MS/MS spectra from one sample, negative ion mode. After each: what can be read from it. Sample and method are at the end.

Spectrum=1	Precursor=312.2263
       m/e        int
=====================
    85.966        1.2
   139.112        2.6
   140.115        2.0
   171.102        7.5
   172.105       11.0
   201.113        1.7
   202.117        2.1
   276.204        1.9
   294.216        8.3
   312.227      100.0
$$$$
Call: Composition C18H31O4-; not identified further. What was isolated is the M+1 isotope of that ion. It comes off at 1.4 min. Collision energy 21.5.

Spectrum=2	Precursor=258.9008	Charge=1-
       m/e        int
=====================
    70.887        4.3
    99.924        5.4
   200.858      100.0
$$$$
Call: Reads as inorganic or metal-containing ion. A better scan would help confirm this. It comes off at 1.4 min. Collision energy 21.5.

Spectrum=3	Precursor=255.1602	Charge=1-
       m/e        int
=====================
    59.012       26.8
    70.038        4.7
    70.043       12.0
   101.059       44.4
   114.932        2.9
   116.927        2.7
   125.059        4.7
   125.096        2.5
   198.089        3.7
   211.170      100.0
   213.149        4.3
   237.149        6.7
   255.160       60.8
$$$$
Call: Ion C14H23O4-, likely [M-H]- of C14H24O4; structure open. It comes off at 1.4 min. Collision energy 21.5.

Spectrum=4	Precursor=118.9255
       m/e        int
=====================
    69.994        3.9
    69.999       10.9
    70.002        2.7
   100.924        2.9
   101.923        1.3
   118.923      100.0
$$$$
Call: Reads as inorganic or metal-containing ion. A better scan would help confirm this. The spectrum may be mixed. It comes off at 1.4 min. Collision energy 21.5.

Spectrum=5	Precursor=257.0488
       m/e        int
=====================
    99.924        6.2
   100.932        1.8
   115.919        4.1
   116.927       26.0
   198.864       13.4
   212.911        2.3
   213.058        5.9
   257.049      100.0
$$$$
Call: Reads as inorganic or metal-containing ion. It comes off at 1.3 min. Collision energy 21.5.

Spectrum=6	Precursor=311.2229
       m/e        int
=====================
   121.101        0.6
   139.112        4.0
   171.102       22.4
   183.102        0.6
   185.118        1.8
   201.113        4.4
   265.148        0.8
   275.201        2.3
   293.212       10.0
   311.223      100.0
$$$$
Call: Ion C18H31O4-, likely [M-H]- of C18H32O4; structure open. A better scan would help confirm this. It comes off at 1.4 min. Collision energy 21.5.

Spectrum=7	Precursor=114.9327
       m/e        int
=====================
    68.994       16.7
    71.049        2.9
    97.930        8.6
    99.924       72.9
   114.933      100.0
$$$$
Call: Reads as inorganic or metal-containing ion. A better scan would help confirm this. It comes off at 1.4 min. Collision energy 21.5.

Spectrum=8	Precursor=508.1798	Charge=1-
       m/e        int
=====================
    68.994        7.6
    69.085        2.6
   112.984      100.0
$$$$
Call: Best ion formula, uncertain: C22H31NNaO11-. This ion alone may not settle the call. It comes off at 1.4 min. Collision energy 21.5.

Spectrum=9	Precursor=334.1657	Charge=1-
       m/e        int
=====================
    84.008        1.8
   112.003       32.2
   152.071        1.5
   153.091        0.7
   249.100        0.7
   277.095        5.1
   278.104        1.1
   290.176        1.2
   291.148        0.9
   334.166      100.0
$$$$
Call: Best ion formula, uncertain: C18H24NO5-. It comes off at 1.4 min. Collision energy 21.5.

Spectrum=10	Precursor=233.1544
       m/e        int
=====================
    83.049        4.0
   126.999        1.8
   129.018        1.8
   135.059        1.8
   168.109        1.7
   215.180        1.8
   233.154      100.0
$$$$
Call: Best ion formula, uncertain: C15H21O2-. This ion alone may not settle the call. It comes off at 1.3 min. Collision energy 21.5.

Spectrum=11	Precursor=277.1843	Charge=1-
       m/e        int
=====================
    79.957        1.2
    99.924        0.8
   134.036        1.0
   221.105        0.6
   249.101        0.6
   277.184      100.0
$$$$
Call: Best ion formula, uncertain: C14H29O3S-. A better scan would help confirm this. It comes off at 1.3 min. Collision energy 21.5.

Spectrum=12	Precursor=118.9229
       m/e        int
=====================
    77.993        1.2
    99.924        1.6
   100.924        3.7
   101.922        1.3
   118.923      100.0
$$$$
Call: Reads as inorganic or metal-containing ion. The spectrum may be mixed. It comes off at 1.3 min. Collision energy 21.5.

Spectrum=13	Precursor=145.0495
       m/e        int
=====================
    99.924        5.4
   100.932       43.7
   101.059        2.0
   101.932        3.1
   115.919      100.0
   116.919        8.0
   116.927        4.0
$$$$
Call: Reads as inorganic or metal-containing ion. The spectrum may be mixed. It comes off at 1.4 min. Collision energy 21.5.

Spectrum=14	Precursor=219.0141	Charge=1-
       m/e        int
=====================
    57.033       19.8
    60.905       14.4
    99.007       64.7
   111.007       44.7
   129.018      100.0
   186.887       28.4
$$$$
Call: Best ion formula, uncertain: C7H7O8-. It comes off at 1.4 min. Collision energy 21.5.

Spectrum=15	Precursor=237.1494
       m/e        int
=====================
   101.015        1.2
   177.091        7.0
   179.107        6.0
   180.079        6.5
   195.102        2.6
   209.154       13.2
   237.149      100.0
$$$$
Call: Composition C14H21O3-; not identified further. A better scan would help confirm this. It comes off at 1.4 min. Collision energy 21.5.

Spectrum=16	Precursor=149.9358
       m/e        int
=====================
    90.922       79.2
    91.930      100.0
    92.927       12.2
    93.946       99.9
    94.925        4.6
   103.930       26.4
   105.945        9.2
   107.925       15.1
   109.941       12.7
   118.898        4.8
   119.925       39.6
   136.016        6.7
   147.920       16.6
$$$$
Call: Reads as inorganic or metal-containing ion. It comes off at 1.3 min. Collision energy 21.5.

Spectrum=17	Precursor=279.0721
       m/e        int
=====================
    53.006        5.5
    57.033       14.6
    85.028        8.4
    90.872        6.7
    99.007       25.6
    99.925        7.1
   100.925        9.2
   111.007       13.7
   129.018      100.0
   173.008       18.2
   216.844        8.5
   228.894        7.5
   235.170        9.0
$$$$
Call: Composition C10H15O9-; not identified further. It comes off at 1.4 min. Collision energy 21.5.

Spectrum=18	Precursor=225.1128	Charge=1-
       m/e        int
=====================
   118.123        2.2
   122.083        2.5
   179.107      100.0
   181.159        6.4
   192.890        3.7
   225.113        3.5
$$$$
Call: Best ion formula, uncertain: C12H17O4-. A better scan would help confirm this. It comes off at 1.4 min. Collision energy 21.5.

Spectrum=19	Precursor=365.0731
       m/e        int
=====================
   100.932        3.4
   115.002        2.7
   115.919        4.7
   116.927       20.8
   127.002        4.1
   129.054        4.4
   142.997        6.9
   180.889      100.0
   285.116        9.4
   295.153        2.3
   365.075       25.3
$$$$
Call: Reads as inorganic or metal-containing ion. It comes off at 1.4 min. Collision energy 21.5.

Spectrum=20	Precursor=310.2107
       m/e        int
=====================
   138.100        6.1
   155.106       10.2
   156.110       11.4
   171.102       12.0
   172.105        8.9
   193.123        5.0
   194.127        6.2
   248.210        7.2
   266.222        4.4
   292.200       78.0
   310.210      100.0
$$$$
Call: Composition C18H29O4-; not identified further. What was isolated is the M+1 isotope of that ion. It comes off at 1.4 min. Collision energy 21.5.

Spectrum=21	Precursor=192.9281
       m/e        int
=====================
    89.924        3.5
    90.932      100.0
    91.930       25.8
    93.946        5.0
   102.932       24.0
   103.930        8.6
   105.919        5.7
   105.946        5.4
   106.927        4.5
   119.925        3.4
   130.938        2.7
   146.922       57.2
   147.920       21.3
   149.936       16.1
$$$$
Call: Reads as inorganic or metal-containing ion. It comes off at 1.3 min. Collision energy 21.5.

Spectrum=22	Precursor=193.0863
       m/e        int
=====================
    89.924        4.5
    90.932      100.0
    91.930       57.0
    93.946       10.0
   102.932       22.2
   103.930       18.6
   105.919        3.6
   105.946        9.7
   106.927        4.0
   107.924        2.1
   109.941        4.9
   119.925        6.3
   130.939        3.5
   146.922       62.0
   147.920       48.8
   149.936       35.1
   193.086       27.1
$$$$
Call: Reads as inorganic or metal-containing ion. The spectrum may be mixed. It comes off at 1.4 min. Collision energy 21.5.

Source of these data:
Sample origin: Solanum lycopersicum
Mass spectrometer: Thermo Q Exactive Plus Orbitrap
Strain: Moneymaker
Extract: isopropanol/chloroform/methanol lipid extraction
Treatment: hypoxia (48 h waterlogging)
Material: roots
Method: C30 reversed phase, negative mode
This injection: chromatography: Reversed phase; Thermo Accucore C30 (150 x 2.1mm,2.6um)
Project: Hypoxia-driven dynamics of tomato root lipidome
